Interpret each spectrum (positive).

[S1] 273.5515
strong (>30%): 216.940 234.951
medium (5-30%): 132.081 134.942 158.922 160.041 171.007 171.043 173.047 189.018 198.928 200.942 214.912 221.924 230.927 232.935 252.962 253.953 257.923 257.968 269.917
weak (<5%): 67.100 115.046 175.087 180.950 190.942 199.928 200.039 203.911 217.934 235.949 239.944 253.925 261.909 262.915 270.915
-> Reads as inorganic or metal-containing ion. Confidence 0.80. Retention 1272 s.

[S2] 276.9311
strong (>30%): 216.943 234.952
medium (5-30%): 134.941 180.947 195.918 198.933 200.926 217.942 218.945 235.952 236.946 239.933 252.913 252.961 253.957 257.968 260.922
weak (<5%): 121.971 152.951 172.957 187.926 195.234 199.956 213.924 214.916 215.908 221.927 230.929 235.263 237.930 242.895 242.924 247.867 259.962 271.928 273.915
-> Reads as inorganic or metal-containing ion. Confidence 0.80. Retention 1317 s.

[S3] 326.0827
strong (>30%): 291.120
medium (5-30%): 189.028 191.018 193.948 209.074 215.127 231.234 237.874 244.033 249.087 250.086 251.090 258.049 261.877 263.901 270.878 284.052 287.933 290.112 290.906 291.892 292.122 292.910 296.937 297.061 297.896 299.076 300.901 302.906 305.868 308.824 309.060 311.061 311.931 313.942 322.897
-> Tentatively Midazolam, Cc1ncc2n1-c1ccc(Cl)cc1C(c1ccccc1F)=NC2 (C18H13ClFN3, [M+H]+). Retention 1378 s.

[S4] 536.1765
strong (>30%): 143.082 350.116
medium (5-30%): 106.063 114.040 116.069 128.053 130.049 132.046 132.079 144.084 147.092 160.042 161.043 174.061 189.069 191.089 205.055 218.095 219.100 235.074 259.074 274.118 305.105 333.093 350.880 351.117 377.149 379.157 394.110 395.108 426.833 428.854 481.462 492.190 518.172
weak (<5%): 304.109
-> [M+H]+ of C23H29N5O8S; a weak lead is CCN1CCN(C(=O)NC(C(=O)NC(C(=O)O)C2NC(C(=O)O)C(C)(C)S2)c2ccccc2)C(=O)C1=O or something close to it. Class: Carboxylic acids and derivatives. Confidence 0.51. Retention 1413 s.
Peak formulas, by exact mass: 128.053: C6H10NS+; 130.049: C5H8NO3+; 132.046: C8H6NO+; 132.079: C9H10N+; 143.082: C6H11N2O2+; 147.092: C9H11N2+; 160.042: C6H10NO2S+; 161.043: C10H9S+; 191.089: C12H15S+; 492.190: C22H30N5O6S+ (loss of CO2); 518.172: C23H28N5O7S+ (loss of H2O)
Candidates for C23H29N5O8S [M+H]+, with the chance of each: CCN1CCN(C(=O)NC(C(=O)NC(C(=O)O)C2NC(C(=O)O)C(C)(C)S2)c2ccccc2)C(=O)C1=O 38%; something else 62%

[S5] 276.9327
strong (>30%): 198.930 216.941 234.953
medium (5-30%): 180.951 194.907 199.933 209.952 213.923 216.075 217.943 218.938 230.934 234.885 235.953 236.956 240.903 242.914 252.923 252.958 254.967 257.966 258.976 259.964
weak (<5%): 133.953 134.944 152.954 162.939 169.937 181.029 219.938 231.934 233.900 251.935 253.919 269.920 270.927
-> Reads as inorganic or metal-containing ion. Confidence 0.80. Retention 1424 s.

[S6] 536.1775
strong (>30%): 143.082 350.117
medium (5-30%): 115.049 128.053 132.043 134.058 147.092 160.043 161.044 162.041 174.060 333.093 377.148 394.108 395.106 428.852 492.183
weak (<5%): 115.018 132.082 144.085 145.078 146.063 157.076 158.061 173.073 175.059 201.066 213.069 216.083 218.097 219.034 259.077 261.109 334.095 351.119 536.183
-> [M+H]+ of C23H29N5O8S; a weak lead is CCN1CCN(C(=O)NC(C(=O)NC(C(=O)O)C2NC(C(=O)O)C(C)(C)S2)c2ccccc2)C(=O)C1=O or something close to it. Class: Carboxylic acids and derivatives. Confidence 0.52. Retention 1470 s.
Peak formulas, by exact mass: 128.053: C6H10NS+; 132.082: C9H10N+; 143.082: C6H11N2O2+; 145.078: C6H13N2S+; 147.092: C9H11N2+; 160.043: C6H10NO2S+; 174.060: C7H12NO2S+; 536.183: precursor
Candidates for C23H29N5O8S [M+H]+, with the chance of each: CCN1CCN(C(=O)NC(C(=O)NC(C(=O)O)C2NC(C(=O)O)C(C)(C)S2)c2ccccc2)C(=O)C1=O 39%; something else 61%

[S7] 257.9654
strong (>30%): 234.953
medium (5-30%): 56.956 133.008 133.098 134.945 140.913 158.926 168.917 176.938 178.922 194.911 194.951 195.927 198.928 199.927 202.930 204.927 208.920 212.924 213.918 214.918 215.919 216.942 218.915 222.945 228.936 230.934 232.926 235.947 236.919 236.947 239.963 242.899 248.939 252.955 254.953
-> Reads as inorganic or metal-containing ion. Confidence 0.80. Retention 1478 s.

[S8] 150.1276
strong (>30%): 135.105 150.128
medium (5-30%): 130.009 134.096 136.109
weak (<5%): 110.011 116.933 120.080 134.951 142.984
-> Ion formula probably C10H16N+. Confidence 0.90. Retention 1561 s.
Peak formulas, by exact mass: 120.080: C8H10N+ (loss of C2H6); 134.096: C9H12N+ (loss of CH4); 150.128: precursor

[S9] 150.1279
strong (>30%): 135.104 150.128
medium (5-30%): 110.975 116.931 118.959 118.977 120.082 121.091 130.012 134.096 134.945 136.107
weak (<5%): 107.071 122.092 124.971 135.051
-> Ion formula probably C10H16N+. Confidence 0.90. Retention 1592 s.
Peak formulas, by exact mass: 120.082: C8H10N+ (loss of C2H6); 134.096: C9H12N+ (loss of CH4); 150.128: precursor

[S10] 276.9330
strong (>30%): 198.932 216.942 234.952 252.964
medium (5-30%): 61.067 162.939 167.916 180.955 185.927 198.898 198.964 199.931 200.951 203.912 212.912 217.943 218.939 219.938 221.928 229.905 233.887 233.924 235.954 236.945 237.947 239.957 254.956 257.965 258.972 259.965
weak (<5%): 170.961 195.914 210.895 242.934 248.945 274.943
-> Reads as inorganic or metal-containing ion. Confidence 0.80. Retention 1592 s.

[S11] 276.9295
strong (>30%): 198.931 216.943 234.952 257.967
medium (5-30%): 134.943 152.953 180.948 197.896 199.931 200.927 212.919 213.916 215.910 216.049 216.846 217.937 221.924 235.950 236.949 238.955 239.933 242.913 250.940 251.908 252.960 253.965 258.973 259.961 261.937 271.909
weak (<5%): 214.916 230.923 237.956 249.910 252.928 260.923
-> Reads as inorganic or metal-containing ion. Confidence 0.80. Retention 1600 s.

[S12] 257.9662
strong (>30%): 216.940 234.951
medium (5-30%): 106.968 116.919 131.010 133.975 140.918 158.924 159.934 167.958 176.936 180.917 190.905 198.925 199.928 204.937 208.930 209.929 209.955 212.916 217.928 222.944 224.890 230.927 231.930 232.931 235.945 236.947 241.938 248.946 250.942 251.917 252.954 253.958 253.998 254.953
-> Reads as inorganic or metal-containing ion. Confidence 0.80. Retention 1605 s.

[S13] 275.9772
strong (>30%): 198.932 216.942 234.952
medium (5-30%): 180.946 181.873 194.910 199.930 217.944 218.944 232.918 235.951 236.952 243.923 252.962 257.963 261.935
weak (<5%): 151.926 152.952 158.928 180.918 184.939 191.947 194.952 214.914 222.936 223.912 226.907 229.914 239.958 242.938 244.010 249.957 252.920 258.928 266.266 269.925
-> Reads as inorganic or metal-containing ion. Confidence 0.80. Retention 1616 s.

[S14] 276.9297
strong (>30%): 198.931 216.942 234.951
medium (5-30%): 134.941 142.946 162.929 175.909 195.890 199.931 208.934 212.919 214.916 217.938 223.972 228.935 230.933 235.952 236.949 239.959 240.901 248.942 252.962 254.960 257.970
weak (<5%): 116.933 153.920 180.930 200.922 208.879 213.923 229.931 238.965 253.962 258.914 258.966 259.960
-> Reads as inorganic or metal-containing ion. Confidence 0.80. Retention 1634 s.

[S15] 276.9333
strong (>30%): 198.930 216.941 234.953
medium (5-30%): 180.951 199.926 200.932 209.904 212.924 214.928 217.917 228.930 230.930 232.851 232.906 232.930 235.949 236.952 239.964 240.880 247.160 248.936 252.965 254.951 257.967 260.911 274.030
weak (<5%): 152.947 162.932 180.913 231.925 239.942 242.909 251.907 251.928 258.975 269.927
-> Reads as inorganic or metal-containing ion. Confidence 0.80. Retention 1636 s.

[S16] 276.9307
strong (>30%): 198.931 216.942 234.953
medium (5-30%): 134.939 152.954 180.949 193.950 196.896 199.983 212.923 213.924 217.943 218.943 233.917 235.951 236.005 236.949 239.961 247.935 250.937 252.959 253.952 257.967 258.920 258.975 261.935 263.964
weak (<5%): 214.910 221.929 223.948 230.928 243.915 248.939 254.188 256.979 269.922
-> Reads as inorganic or metal-containing ion. Confidence 0.80. Retention 1680 s.

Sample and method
Sample origin: Homo sapiens
Instrument: maXis
Study design: Metabolomics of human cystic fibrosis lung tissue samples analysed by mass spectrometry.
Clinical group: cystic fibrosis
Method: maXis instrument
Material: lung tissue
Project: CysticFibrosis LungTissue
